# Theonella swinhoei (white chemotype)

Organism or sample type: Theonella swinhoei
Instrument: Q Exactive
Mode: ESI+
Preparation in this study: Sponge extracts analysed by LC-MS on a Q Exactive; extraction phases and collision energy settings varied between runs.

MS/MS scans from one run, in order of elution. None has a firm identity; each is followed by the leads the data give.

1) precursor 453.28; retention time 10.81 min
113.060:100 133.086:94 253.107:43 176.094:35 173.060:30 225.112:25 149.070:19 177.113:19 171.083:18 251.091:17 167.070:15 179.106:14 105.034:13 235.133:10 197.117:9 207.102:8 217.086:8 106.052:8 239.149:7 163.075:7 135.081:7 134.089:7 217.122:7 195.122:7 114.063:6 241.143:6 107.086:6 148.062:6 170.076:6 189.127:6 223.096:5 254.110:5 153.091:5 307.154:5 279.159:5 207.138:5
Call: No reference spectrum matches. No formula scored well. Fragments with one fitting formula: 148.062 C6H6N5+, 113.060 C6H9O2+, 107.086 C8H11+.

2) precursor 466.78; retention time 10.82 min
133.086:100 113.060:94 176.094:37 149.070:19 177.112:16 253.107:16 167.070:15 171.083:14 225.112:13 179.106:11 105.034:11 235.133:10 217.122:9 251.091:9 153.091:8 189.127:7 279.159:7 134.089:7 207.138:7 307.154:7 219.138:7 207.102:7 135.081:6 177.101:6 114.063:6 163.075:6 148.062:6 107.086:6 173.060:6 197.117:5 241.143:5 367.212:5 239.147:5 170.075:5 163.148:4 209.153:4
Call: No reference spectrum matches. No formula scored well. Fragments with one fitting formula: 148.062 C6H6N5+, 113.060 C6H9O2+, 107.086 C8H11+.

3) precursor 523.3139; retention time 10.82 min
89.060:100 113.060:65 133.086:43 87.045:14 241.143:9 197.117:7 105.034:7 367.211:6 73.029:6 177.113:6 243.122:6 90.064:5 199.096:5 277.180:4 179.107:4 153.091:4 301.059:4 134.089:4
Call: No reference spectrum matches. No formula scored well. Fragments with one fitting formula: 113.060 C6H9O2+, 89.060 C4H9O2+, 87.045 C4H7O2+, 73.029 C3H5O2+. Often a marker: 89.060 (polyethylene glycol unit); isomers are possible.

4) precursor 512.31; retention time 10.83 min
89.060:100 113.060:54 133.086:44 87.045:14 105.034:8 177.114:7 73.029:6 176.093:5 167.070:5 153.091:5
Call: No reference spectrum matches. No formula scored well. Fragments with one fitting formula: 113.060 C6H9O2+, 89.060 C4H9O2+, 87.045 C4H7O2+, 73.029 C3H5O2+. Often a marker: 89.060 (polyethylene glycol unit); isomers are possible.

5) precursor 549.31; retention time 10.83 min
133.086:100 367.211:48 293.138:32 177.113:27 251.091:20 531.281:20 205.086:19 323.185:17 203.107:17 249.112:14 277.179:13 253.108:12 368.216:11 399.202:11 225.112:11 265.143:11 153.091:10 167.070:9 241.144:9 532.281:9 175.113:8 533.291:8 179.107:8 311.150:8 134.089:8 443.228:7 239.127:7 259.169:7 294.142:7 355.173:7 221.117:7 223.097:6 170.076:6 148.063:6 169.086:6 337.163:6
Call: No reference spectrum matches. No formula scored well. Fragments with one fitting formula: 148.063 C6H6N5+.

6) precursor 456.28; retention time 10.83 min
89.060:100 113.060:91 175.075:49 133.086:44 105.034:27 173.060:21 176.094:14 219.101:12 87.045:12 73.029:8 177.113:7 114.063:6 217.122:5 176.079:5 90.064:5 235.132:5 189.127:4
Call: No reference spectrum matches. No formula scored well. Fragments with one fitting formula: 113.060 C6H9O2+, 89.060 C4H9O2+, 87.045 C4H7O2+, 73.029 C3H5O2+. Often a marker: 89.060 (polyethylene glycol unit); isomers are possible.

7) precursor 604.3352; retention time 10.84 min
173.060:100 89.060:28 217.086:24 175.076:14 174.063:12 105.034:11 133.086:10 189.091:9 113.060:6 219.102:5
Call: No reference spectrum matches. No formula scored well. Fragments with one fitting formula: 113.060 C6H9O2+, 89.060 C4H9O2+. Often a marker: 89.060 (polyethylene glycol unit); isomers are possible.

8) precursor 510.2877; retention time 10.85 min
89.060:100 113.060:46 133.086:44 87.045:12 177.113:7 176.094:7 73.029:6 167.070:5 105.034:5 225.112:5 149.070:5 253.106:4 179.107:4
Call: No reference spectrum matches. No formula scored well. Fragments with one fitting formula: 113.060 C6H9O2+, 89.060 C4H9O2+, 87.045 C4H7O2+, 73.029 C3H5O2+. Often a marker: 89.060 (polyethylene glycol unit); isomers are possible.

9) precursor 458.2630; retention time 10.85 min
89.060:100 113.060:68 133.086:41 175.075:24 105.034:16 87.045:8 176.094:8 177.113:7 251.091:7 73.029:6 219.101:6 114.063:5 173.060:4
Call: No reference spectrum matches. No formula scored well. Fragments with one fitting formula: 113.060 C6H9O2+, 89.060 C4H9O2+, 87.045 C4H7O2+, 73.029 C3H5O2+. Often a marker: 89.060 (polyethylene glycol unit); isomers are possible.

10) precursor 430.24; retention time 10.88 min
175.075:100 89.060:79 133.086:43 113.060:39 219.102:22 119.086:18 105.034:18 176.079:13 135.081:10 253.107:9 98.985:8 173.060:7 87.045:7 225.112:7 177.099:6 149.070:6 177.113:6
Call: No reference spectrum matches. No formula scored well. Fragments with one fitting formula: 119.086 C9H11+, 113.060 C6H9O2+, 89.060 C4H9O2+, 87.045 C4H7O2+. Often a marker: 89.060 (polyethylene glycol unit); isomers are possible.

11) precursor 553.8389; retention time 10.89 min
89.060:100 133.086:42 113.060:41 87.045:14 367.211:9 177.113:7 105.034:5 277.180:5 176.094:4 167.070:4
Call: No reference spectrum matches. No formula scored well. Fragments with one fitting formula: 113.060 C6H9O2+, 89.060 C4H9O2+, 87.045 C4H7O2+. Often a marker: 89.060 (polyethylene glycol unit); isomers are possible.

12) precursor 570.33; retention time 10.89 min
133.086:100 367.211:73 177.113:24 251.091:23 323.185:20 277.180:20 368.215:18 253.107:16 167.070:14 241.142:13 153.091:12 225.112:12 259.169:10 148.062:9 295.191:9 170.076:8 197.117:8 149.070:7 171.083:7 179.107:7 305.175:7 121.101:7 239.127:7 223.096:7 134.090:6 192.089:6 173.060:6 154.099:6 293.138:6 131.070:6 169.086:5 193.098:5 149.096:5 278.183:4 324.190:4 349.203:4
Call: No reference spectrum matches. No formula scored well. Fragments with one fitting formula: 148.062 C6H6N5+, 121.101 C9H13+.

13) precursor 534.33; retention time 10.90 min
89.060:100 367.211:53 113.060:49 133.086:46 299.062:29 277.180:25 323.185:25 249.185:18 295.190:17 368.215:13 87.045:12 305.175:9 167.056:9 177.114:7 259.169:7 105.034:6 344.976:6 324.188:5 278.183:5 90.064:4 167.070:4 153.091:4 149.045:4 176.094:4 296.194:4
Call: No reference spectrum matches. No formula scored well. Fragments with one fitting formula: 113.060 C6H9O2+, 89.060 C4H9O2+, 87.045 C4H7O2+. Often a marker: 89.060 (polyethylene glycol unit); isomers are possible.

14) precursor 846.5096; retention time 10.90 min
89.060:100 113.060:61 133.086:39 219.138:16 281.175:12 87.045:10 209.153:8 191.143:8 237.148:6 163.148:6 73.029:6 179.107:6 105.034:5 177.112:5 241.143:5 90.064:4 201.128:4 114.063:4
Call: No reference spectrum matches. No formula scored well. Fragments with one fitting formula: 113.060 C6H9O2+, 89.060 C4H9O2+, 87.045 C4H7O2+, 73.029 C3H5O2+. Often a marker: 89.060 (polyethylene glycol unit); isomers are possible.

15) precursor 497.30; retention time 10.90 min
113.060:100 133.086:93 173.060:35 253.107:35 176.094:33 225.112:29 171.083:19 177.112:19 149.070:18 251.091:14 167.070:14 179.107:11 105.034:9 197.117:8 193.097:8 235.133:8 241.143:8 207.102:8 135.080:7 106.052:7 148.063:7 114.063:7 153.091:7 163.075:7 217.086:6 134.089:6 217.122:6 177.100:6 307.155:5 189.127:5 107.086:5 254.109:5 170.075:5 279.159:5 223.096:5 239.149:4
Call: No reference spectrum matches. No formula scored well. Fragments with one fitting formula: 148.063 C6H6N5+, 113.060 C6H9O2+, 107.086 C8H11+.

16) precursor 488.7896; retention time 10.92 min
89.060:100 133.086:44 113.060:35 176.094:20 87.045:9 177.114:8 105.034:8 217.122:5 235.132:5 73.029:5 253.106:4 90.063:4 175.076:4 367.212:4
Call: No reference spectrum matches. No formula scored well. Fragments with one fitting formula: 113.060 C6H9O2+, 89.060 C4H9O2+, 87.045 C4H7O2+. Often a marker: 89.060 (polyethylene glycol unit); isomers are possible.
